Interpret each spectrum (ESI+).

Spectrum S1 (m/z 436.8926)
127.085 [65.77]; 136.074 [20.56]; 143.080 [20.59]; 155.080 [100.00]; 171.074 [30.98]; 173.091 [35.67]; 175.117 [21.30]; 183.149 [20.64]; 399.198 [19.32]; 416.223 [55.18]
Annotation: Small ions: 173.091 C7H13N2O3+. No confident formula. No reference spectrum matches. tR 3.6 min.

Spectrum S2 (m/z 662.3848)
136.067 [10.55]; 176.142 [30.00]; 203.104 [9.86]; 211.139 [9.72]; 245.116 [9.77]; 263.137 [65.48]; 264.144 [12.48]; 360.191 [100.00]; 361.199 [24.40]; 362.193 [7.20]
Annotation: Tentative composition C37H52N5O6+. tR 8.3 min.
Fragment ions: 176.142: C12H18N+ | 211.139: C6H19N4O4+ | 245.116: C15H17O3+ | 263.137: C14H19N2O3+

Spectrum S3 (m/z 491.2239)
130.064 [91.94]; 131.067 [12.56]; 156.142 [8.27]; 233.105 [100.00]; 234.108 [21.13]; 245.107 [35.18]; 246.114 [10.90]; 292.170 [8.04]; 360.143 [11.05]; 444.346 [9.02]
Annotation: Small ions: 130.064 C9H8N+. No confident formula. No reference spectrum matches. tR 8.6 min.

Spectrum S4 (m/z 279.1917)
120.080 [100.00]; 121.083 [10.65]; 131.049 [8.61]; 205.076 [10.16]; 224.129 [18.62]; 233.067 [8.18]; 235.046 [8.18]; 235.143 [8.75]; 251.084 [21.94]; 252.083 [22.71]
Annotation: No confident formula. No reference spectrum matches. tR 8.6 min.

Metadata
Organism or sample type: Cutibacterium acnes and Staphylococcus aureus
Acquired on: maXis
Sample: setting: anaerobic culture; material: culture supernatant XAD16 extract; method: C18 reversed phase, ESI positive, maXis Q-TOF; medium: BHI liquid medium; treatment: coculture; strain: KPA171202 and JE2
Project: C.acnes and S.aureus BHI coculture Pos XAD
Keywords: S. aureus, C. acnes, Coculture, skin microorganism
